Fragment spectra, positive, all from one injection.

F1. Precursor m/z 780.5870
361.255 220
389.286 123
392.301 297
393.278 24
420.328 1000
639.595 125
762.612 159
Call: The ion is C45H83NO7P+. A better scan would help confirm this. It comes off at 54.3 min.

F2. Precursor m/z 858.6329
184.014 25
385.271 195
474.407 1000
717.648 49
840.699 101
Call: The ion is C51H89NO7P+. Likely class: Glycerophospholipids. A better scan would help confirm this. Confidence 0.96. It comes off at 55.7 min.

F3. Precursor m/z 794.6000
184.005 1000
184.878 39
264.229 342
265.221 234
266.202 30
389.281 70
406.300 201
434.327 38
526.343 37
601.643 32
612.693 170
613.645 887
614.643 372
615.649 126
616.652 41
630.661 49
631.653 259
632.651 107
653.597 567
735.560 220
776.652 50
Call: Ion formula probably C46H85NO7P+. A better scan would help confirm this. Much of the strong signal is not assigned to this ion. It comes off at 54.5 min.

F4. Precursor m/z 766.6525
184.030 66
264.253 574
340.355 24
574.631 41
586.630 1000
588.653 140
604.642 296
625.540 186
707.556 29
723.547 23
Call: Probably HexCer 40:1;O2, C46H89NO8, as [M+H-H2O]+. A better scan would help confirm this. Confidence 0.71. It comes off at 54.9 min.
Annotated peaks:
m/z 625.540 C38H73O6+ (C8H15NO lost)
m/z 586.630 C41H80N+ (C5H8O7 lost)

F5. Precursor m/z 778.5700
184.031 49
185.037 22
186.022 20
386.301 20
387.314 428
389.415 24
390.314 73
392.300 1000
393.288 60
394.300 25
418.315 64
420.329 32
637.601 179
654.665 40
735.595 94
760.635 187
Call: Ion formula probably C45H81NO7P+. It comes off at 54.4 min.

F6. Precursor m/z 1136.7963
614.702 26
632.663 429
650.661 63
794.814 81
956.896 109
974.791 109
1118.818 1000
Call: Ion formula probably C60H114NO18+. A better scan would help confirm this. Much of the strong signal is not assigned to this ion. It comes off at 55.6 min.

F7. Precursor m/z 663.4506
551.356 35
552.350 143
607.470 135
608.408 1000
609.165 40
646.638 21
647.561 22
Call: The ion is C42H64O4P+. A better scan would help confirm this. It comes off at 54.3 min.

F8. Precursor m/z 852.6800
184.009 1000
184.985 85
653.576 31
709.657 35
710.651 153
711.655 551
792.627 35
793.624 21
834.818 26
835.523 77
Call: Ion formula probably C50H95NO7P+. A better scan would help confirm this. It comes off at 55.2 min.

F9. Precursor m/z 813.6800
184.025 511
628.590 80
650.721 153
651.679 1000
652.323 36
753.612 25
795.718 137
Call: Ion formula probably C47H94N2O6P+. A better scan would help confirm this. Confidence 0.68. It comes off at 55.6 min.

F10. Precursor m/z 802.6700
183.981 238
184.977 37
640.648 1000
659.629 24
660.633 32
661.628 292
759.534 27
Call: Ion formula probably C46H92NO9+. A better scan would help confirm this. Confidence 0.61. It comes off at 55.1 min.
Annotated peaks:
m/z 640.648 C45H84O+•

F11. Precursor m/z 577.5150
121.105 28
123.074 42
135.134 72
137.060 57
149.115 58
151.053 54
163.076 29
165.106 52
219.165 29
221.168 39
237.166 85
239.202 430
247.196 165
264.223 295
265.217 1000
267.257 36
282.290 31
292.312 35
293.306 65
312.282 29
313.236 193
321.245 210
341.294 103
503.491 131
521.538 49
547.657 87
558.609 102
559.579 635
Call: Ion formula probably C37H69O4+. A better scan would help confirm this. It comes off at 54.4 min.

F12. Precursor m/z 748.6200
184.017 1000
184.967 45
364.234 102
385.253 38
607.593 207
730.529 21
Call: Ion formula probably C42H87NO7P+. A better scan would help confirm this. It comes off at 55.6 min.

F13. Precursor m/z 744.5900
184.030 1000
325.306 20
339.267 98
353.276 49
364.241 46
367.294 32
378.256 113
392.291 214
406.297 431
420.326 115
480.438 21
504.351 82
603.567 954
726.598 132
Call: Ion formula probably C42H83NO7P+. A better scan would help confirm this. Confidence 0.62. It comes off at 55.3 min.
Annotated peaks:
m/z 603.567 C40H75O3+ (C2H8NO4P lost)
m/z 392.291 C20H43NO4P+

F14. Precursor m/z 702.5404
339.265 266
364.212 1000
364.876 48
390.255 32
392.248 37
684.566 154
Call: The ion is C39H77NO7P+. A better scan would help confirm this. It comes off at 55.1 min.

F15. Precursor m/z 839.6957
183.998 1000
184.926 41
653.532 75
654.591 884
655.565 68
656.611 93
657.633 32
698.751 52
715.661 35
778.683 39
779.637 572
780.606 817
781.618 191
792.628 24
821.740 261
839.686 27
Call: Ion formula probably C49H96N2O6P+. A better scan would help confirm this. Much of the strong signal is not assigned to this ion. It comes off at 54.5 min.

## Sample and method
Source: Homo sapiens
Mass spectrometer: LTQ Orbitrap Velos
Study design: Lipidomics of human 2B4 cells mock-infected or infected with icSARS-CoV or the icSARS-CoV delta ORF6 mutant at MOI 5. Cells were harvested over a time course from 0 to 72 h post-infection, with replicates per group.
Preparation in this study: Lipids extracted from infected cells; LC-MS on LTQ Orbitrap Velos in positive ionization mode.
Run details: treatment: icSARS-CoV infection; method: lipidomics, positive ionization, LTQ Orbitrap Velos; strain: 2B4; time: 60 h post-infection; dose: MOI 5; material: cells
Study: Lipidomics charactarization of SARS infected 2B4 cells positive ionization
